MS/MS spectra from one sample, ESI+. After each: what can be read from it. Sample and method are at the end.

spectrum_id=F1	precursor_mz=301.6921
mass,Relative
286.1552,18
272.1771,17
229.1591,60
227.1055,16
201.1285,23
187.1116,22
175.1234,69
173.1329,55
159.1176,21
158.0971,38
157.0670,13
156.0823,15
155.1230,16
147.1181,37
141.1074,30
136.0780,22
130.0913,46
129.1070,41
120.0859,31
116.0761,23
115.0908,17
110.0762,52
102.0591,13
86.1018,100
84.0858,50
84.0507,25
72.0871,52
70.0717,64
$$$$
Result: No confident formula. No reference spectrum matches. Observed at 2.7 min.

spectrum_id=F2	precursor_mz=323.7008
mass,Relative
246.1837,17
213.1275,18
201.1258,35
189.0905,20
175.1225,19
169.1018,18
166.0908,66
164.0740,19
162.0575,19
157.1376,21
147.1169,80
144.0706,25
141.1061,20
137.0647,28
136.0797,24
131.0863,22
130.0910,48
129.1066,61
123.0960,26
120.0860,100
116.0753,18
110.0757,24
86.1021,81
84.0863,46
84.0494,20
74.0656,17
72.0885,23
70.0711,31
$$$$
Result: No confident formula. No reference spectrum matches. Observed at 2.7 min.

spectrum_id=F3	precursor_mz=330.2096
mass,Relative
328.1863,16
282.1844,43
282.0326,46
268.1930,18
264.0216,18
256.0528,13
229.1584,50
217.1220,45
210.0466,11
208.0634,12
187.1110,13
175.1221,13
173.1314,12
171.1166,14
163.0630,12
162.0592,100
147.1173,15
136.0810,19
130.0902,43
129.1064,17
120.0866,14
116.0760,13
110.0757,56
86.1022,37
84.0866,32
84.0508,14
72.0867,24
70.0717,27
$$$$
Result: No confident formula. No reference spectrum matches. Observed at 2.7 min.

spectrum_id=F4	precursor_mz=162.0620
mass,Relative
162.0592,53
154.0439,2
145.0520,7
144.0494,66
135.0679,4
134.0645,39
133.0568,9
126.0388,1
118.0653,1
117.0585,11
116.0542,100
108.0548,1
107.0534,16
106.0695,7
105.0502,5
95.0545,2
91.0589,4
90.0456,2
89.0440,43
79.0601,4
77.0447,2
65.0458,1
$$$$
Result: C6H12NO2S+; most likely C6H11NO2S as [M+H]+. No structure assigned. (p = 0.83). Observed at 2.7 min.
Annotated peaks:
  m/z 89.0440 C4H9S+ (C2H3NO2 lost)
  m/z 106.0695 C4H12NS+ (C2O2 lost)
  m/z 107.0534 C4H11OS+ (C2HNO lost)
  m/z 116.0542 C5H10NS+ (CH2O2 lost)
  m/z 134.0645 C5H12NOS+ (CO lost)
  m/z 144.0494 C6H10NOS+ (H2O lost)
  m/z 162.0592 precursor

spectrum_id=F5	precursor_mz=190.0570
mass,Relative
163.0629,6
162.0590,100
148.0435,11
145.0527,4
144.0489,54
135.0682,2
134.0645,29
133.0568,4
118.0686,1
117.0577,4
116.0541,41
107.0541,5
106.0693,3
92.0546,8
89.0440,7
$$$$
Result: Reads as aluminium adduct ion (AlC10H11O2+). (p = 0.58). Observed at 2.7 min.

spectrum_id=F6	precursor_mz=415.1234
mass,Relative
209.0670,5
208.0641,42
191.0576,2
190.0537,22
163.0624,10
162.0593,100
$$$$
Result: Ranked ion formulas (unconfirmed): C14H27N2O8S2+, score 0.17. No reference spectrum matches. Observed at 2.7 min.

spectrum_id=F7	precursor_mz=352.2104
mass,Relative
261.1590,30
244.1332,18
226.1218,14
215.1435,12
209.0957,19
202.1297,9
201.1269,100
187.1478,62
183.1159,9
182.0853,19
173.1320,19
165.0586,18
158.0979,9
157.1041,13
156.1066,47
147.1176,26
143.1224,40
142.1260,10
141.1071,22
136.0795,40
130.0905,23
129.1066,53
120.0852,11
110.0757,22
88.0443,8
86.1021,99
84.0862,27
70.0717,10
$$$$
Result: No confident formula. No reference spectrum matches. Observed at 2.9 min.

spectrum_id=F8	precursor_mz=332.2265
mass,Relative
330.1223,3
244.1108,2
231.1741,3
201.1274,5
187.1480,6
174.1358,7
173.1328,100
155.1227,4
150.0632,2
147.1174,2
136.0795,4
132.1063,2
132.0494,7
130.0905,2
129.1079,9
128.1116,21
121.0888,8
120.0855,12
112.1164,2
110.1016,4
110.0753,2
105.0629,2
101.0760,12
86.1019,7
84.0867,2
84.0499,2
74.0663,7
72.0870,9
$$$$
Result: Ranked ion formulas (unconfirmed): C17H34NO3S+, score 0.43. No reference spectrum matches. Observed at 3.0 min.

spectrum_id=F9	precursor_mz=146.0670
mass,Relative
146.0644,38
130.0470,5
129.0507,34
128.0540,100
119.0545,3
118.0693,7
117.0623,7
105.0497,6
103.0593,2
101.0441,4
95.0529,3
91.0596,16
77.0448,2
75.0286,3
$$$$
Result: C6H12NOS+; most likely C6H11NOS as [M+H]+. No structure assigned. (p = 0.88). Observed at 3.1 min.
Annotated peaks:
  m/z 91.0596 C4H11S+ (C2HNO lost)
  m/z 118.0693 C5H12NS+ (CO lost)
  m/z 128.0540 C6H10NS+ (H2O lost)
  m/z 146.0644 precursor

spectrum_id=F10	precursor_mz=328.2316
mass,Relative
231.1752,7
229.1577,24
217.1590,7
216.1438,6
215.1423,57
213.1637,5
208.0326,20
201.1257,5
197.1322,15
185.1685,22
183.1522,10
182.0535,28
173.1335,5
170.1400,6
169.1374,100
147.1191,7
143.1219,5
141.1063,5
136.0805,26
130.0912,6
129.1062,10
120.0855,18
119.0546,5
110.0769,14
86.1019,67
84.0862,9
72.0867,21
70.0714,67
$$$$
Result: Tentative composition C14H34NO7+. The call may need more than this one scan. Much of the strong signal is not assigned to this ion. Observed at 3.2 min.

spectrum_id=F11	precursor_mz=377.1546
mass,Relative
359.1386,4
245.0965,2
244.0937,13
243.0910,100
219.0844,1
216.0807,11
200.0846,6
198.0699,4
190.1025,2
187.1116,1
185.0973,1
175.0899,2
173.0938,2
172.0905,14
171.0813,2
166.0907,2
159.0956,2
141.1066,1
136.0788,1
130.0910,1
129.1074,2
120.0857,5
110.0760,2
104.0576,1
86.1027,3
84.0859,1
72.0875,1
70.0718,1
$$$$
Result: Ranked ion formulas (unconfirmed): C19H25N2O4S+, score 0.40. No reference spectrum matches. Observed at 3.2 min.

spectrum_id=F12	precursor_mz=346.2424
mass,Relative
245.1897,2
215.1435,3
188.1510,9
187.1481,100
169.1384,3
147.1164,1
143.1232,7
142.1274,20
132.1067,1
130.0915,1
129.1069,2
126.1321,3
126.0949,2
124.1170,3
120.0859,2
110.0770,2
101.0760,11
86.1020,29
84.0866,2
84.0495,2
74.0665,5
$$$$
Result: Tentative composition C21H32NO3+. This scan alone may not settle the call. (p = 0.76). Observed at 3.3 min.
Annotated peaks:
  m/z 187.1481 C14H19+

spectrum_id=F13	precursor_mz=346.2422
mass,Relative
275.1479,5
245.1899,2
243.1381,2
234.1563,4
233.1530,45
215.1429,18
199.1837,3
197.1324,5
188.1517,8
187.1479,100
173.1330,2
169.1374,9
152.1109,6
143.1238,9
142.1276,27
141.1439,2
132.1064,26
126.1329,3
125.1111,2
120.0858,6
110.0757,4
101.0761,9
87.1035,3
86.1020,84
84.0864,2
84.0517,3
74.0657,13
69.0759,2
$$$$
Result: Tentative composition C21H32NO3+. This scan alone may not settle the call. (p = 0.53). Observed at 3.4 min.
Annotated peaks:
  m/z 187.1479 C14H19+
  m/z 197.1324 C15H17+
  m/z 215.1429 C15H19O+
  m/z 233.1530 C15H21O2+

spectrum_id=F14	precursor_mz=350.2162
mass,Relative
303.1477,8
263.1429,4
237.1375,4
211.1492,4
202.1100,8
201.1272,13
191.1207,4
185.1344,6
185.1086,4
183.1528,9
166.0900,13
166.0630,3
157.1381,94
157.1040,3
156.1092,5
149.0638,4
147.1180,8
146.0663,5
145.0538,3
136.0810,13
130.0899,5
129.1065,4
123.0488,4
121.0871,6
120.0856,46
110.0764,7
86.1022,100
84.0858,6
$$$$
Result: Tentative composition C20H32NO2S+. This scan alone may not settle the call. Much of the strong signal is not assigned to this ion. Observed at 3.6 min.

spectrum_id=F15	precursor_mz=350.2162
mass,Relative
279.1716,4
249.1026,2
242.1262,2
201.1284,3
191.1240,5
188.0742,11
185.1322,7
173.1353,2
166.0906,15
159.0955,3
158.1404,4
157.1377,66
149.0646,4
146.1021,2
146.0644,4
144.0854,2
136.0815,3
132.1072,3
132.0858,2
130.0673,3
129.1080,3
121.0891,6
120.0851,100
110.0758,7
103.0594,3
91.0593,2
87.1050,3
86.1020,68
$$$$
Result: Tentative composition C20H32NO2S+. This scan alone may not settle the call. Much of the strong signal is not assigned to this ion. Observed at 3.7 min.

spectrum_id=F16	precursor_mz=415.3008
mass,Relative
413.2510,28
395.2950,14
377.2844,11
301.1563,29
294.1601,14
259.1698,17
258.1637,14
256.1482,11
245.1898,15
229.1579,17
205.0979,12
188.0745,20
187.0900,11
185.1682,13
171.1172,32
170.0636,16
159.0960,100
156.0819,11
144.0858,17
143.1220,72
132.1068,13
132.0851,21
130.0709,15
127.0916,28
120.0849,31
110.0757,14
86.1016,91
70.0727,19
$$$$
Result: Neutral losses: HF to 395.2950. No confident formula. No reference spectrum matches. Observed at 3.9 min.

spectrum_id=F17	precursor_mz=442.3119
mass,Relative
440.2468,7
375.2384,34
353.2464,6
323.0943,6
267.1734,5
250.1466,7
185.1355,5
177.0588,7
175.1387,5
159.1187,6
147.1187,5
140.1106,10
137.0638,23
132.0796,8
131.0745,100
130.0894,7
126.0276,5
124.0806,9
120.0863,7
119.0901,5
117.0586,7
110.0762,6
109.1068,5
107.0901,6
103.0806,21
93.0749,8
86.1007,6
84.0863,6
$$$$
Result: No confident formula. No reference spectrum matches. Observed at 4.6 min.

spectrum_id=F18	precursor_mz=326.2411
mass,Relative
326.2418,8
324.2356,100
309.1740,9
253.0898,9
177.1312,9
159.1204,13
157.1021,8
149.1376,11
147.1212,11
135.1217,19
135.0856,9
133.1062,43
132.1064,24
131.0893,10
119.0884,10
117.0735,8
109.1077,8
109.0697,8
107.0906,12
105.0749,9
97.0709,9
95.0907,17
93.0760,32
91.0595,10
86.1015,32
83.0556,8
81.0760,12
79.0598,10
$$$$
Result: No confident formula. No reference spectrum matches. Observed at 5.0 min.

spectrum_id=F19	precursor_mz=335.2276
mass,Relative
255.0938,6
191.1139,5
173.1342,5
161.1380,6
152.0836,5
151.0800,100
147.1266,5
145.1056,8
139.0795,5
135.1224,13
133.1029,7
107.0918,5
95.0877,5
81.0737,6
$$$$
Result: Ranked ion formulas (unconfirmed): C17H35O4S+, score 0.10. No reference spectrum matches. Observed at 6.0 min.

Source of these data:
Species: Mus musculus
Instrument: impact
Study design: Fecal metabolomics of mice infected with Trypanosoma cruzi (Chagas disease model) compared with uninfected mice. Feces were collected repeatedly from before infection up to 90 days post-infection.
Time: day 24 post-infection
Material: feces
Extract: 50% methanol
Method: LC-MS C18 positive ESI, maXis Impact
Treatment: uninfected control
Latitude and longitude as deposited: 32.84 N, 117.26 W
Health: healthy
Infection phase: post
